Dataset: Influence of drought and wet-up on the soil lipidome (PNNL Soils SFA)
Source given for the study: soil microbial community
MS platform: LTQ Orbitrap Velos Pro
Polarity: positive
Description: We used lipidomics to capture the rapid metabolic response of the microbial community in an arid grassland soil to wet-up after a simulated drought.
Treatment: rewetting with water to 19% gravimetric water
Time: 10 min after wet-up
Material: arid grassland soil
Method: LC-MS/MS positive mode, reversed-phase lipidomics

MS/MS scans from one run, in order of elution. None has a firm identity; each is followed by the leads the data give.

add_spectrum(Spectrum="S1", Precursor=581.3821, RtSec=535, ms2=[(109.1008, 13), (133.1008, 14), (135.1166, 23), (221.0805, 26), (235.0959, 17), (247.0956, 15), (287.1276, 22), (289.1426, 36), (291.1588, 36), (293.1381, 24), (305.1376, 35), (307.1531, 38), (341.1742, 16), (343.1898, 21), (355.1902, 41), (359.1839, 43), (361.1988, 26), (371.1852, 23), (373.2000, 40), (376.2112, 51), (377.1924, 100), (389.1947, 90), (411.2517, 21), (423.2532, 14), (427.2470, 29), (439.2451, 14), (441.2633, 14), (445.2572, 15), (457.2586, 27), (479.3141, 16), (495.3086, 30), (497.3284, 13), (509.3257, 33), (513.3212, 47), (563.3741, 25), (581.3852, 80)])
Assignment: Best ion formula, uncertain: C36H53O6+.
Peak formulas, by exact mass: 109.1008 C8H13+; 133.1008 C10H13+; 135.1166 C10H15+; 221.0805 C12H13O4+; 235.0959 C13H15O4+; 247.0956 C14H15O4+; 287.1276 C17H19O4+; 289.1426 C17H21O4+; 291.1588 C17H23O4+; 293.1381 C16H21O5+; 305.1376 C17H21O5+; 307.1531 C17H23O5+; 341.1742 C21H25O4+; 343.1898 C21H27O4+; 355.1902 C22H27O4+; 359.1839 C21H27O5+; 361.1988 C21H29O5+; 371.1852 C22H27O5+; 373.2000 C22H29O5+; 389.1947 C22H29O6+ (loss of C14H24); 411.2517 C26H35O4+ (loss of C10H18O2); 423.2532 C27H35O4+ (loss of C9H18O2); 427.2470 C26H35O5+ (loss of C10H18O); 439.2451 C27H35O5+ (loss of C9H18O); 441.2633 C27H37O5+ (loss of C9H16O); 445.2572 C26H37O6+ (loss of C10H16); 457.2586 C27H37O6+ (loss of C9H16); 479.3141 C31H43O4+ (loss of C5H10O2); 495.3086 C31H43O5+ (loss of C5H10O); 509.3257 C32H45O5+ (loss of C4H8O); 513.3212 C31H45O6+ (loss of C5H8); 563.3741 C36H51O5+ (loss of H2O); 581.3852 precursor

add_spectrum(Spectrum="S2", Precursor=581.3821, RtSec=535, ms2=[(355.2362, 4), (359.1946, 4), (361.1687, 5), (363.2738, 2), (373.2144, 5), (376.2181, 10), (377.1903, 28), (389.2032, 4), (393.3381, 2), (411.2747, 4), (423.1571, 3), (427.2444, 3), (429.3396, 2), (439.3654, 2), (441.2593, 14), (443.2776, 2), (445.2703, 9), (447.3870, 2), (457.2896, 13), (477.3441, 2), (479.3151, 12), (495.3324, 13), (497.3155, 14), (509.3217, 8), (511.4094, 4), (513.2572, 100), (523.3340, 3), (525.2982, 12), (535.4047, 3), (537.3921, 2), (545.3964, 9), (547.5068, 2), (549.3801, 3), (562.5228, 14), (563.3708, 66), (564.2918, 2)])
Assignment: Best ion formula, uncertain: C36H53O6+. A better scan would help confirm this. Much of the strong signal is not assigned to this ion.

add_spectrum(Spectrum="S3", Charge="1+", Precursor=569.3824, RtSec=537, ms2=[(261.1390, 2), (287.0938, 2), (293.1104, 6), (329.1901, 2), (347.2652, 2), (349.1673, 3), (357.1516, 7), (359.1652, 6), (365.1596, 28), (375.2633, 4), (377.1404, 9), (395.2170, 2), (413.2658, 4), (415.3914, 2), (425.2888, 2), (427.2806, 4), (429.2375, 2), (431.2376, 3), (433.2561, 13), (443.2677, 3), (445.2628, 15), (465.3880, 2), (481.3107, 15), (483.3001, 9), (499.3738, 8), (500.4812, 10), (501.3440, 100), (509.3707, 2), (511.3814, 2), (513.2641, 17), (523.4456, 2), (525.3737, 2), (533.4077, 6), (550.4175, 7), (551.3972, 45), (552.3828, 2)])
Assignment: Composition C35H53O6+; not identified further. A better scan would help confirm this. Much of the strong signal is not assigned to this ion.

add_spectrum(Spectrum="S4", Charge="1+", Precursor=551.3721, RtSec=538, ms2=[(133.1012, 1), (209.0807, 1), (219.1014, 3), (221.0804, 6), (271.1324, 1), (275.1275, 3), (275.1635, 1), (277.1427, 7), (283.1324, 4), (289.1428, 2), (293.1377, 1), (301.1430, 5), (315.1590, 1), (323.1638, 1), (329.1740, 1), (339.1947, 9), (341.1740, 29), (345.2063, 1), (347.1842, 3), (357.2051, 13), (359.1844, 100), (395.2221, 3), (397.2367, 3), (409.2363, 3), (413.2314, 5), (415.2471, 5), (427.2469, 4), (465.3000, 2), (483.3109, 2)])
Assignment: Likely formula C35H50O5 ([M+H]+, ion C35H51O5+). Likely class: Prenol lipids.
Peak formulas, by exact mass: 221.0804 C12H13O4+; 277.1427 C16H21O4+; 283.1324 C18H19O3+; 301.1430 C18H21O4+; 339.1947 C22H27O3+; 341.1740 C21H25O4+; 357.2051 C22H29O4+ (loss of C13H22O); 359.1844 C21H27O5+ (loss of C14H24); 413.2314 C25H33O5+ (loss of C10H18); 415.2471 C25H35O5+ (loss of C10H16)

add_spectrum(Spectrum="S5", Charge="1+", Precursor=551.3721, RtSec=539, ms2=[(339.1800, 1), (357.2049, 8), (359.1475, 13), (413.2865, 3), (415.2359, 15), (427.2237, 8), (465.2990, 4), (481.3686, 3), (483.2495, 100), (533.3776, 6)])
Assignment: Best ion formula, uncertain: C35H51O5+. A better scan would help confirm this. Much of the strong signal is not assigned to this ion.

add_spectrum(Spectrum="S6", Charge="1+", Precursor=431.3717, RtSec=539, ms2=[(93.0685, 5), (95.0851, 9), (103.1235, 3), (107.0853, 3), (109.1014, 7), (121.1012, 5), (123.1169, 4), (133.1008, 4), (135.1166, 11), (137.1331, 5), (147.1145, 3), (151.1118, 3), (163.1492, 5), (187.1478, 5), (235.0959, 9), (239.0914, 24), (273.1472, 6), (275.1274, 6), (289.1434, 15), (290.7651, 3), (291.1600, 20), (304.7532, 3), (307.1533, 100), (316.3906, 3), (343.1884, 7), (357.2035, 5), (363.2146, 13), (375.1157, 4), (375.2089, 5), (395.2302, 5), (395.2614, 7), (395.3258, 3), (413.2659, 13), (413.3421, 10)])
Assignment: Best ion formula, uncertain: C25H51O5+. This ion alone may not settle the call. Much of the strong signal is not assigned to this ion.

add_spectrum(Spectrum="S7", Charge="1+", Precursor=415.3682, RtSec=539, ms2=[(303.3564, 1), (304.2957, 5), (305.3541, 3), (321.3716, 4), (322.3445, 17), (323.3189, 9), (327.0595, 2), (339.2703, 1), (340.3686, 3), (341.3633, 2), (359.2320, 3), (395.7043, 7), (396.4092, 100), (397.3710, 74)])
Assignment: Best ion formula, uncertain: C25H49O4+. What was isolated is the M+2 isotope of that ion.

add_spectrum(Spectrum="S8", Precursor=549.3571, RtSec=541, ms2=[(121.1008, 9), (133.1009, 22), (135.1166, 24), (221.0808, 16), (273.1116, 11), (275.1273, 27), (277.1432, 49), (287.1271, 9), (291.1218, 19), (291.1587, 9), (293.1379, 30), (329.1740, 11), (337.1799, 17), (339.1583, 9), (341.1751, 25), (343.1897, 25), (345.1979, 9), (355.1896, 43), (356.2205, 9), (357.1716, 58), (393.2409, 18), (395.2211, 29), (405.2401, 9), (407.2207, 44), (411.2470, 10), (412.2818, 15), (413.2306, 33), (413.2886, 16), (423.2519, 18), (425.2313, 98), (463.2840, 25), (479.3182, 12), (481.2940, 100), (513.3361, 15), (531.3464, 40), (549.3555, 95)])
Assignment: Best ion formula, uncertain: C36H45N4O+. A better scan would help confirm this.
Peak formulas, by exact mass: 121.1008 C9H13+; 133.1009 C10H13+; 135.1166 C10H15+; 221.0808 C13H9N4+; 273.1116 C17H13N4+; 275.1273 C17H15N4+; 277.1432 C17H17N4+; 287.1271 C18H15N4+; 291.1587 C18H19N4+; 293.1379 C17H17N4O+; 329.1740 C21H21N4+; 339.1583 C22H19N4+; 341.1751 C22H21N4+; 343.1897 C22H23N4+; 355.1896 C23H23N4+ (loss of C13H22O); 357.1716 C22H21N4O+ (loss of C14H24); 395.2211 C26H27N4+ (loss of C10H18O); 407.2207 C27H27N4+ (loss of C9H18O); 413.2306 C26H29N4O+ (loss of C10H16); 423.2519 C28H31N4+ (loss of C8H14O); 425.2313 C27H29N4O+ (loss of C9H16); 463.2840 C31H35N4+ (loss of C5H10O); 479.3182 C34H41NO+•; 481.2940 C31H37N4O+ (loss of C5H8); 531.3464 C36H43N4+ (loss of H2O); 549.3555 precursor

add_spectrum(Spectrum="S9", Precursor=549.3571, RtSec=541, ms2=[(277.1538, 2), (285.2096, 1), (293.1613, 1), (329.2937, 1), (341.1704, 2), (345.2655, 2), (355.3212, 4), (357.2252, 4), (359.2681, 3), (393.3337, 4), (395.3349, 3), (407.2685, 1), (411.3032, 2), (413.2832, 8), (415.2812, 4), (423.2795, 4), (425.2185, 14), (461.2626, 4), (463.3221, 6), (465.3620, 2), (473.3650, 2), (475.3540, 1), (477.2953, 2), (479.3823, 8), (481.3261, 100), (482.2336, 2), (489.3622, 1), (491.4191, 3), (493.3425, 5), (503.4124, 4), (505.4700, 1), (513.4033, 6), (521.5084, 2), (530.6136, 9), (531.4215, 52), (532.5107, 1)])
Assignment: Best ion formula, uncertain: C36H45N4O+. A better scan would help confirm this.

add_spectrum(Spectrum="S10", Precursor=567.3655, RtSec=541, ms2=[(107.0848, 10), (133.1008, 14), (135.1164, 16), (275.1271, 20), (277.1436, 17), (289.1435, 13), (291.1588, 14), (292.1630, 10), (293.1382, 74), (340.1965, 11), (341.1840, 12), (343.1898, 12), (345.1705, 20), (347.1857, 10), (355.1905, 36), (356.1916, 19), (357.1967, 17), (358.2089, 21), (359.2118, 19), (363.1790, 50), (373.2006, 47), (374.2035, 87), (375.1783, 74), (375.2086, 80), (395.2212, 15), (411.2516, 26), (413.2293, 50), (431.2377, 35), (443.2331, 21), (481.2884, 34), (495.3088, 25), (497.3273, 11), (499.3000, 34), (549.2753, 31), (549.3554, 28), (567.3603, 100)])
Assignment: Precursor loses H2O to 549.3554. Small ions: 135.1164 C10H15+, 133.1008 C10H13+, 107.0848 C8H11+.

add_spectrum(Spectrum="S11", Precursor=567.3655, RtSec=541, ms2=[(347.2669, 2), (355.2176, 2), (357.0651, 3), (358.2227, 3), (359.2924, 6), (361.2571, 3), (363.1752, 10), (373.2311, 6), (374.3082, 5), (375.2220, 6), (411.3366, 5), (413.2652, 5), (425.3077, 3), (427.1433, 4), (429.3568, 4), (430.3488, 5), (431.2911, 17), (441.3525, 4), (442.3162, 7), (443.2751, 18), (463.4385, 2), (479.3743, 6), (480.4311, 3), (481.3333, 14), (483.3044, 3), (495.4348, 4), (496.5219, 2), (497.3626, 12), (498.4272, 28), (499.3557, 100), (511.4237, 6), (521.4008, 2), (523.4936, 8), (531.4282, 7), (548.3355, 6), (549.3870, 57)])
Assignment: Best ion formula, uncertain: C35H51O6+. A better scan would help confirm this.

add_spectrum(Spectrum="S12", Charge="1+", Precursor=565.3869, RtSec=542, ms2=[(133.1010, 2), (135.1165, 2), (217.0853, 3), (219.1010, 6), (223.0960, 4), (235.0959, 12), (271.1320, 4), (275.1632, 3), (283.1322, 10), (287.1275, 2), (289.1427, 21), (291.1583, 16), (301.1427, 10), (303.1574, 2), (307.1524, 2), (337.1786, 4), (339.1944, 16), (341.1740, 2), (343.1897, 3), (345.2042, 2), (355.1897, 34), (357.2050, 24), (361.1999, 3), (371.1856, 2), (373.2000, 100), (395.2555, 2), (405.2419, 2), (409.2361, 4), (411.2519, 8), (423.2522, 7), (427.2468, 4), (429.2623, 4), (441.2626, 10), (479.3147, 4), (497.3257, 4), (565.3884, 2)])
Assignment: Best ion formula, uncertain: C36H53O5+. Likely class: Prenol lipids.
Peak formulas, by exact mass: 219.1010 C13H15O3+; 235.0959 C13H15O4+; 283.1322 C18H19O3+; 289.1427 C17H21O4+; 291.1583 C17H23O4+; 301.1427 C18H21O4+; 339.1944 C22H27O3+; 355.1897 C22H27O4+; 357.2050 C22H29O4+; 373.2000 C22H29O5+ (loss of C14H24); 409.2361 C26H33O4+ (loss of C10H20O); 411.2519 C26H35O4+ (loss of C10H18O); 423.2522 C27H35O4+ (loss of C9H18O); 427.2468 C26H35O5+ (loss of C10H18); 429.2623 C26H37O5+ (loss of C10H16); 441.2626 C27H37O5+ (loss of C9H16); 565.3884 precursor

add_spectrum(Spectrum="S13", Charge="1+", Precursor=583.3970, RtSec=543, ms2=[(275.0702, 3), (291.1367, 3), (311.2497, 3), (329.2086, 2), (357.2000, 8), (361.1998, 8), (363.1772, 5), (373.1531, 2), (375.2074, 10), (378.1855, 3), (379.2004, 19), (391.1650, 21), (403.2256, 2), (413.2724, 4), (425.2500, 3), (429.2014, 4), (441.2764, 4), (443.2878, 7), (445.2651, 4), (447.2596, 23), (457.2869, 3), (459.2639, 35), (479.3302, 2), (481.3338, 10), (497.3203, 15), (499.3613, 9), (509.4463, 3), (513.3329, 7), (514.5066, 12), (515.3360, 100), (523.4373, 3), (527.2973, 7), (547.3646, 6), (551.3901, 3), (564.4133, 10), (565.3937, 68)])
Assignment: Best ion formula, uncertain: C36H55O6+.

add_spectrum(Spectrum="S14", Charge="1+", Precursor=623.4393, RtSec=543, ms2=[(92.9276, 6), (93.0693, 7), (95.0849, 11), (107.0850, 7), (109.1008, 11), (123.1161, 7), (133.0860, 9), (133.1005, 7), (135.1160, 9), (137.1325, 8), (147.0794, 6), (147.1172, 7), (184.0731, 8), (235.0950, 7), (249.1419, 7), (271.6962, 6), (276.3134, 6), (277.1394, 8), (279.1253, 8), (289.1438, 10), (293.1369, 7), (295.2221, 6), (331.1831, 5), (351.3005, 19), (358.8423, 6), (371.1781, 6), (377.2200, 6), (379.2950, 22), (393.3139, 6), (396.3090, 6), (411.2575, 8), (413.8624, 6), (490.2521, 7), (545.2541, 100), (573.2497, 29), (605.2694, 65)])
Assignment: Small ions: 137.1325 C10H17+, 135.1160 C10H15+, 133.1005 C10H13+, 133.0860 C6H13O3+, 123.1161 C9H15+, 109.1008 C8H13+, 107.0850 C8H11+, 95.0849 C7H11+, 93.0693 C7H9+.

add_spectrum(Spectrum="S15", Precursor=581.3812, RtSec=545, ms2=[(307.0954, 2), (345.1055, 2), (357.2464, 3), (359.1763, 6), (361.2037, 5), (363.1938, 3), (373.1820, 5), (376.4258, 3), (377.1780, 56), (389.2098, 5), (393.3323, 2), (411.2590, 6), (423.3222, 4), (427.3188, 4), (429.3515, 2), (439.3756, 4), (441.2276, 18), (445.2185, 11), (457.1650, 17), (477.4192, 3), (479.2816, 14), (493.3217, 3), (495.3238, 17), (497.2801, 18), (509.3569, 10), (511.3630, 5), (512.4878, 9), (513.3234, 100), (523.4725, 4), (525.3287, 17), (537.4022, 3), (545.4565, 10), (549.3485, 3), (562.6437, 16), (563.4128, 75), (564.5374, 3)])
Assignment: Best ion formula, uncertain: C36H53O6+. A better scan would help confirm this. Much of the strong signal is not assigned to this ion.

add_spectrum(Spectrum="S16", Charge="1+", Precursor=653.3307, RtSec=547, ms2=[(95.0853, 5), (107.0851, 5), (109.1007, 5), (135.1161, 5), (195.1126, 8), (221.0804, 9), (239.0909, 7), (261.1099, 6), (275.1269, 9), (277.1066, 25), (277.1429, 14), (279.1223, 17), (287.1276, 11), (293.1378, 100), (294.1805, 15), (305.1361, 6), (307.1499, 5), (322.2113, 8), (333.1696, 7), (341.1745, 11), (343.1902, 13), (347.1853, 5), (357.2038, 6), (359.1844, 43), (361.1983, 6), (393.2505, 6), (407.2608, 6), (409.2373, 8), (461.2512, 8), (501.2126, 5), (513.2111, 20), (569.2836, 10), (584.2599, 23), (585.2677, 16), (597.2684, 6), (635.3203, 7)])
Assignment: Precursor loses C5H8 to 585.2677. Small ions: 109.1007 C8H13+. Formula candidates: C38H45N4O6+ (96% of fragment height).
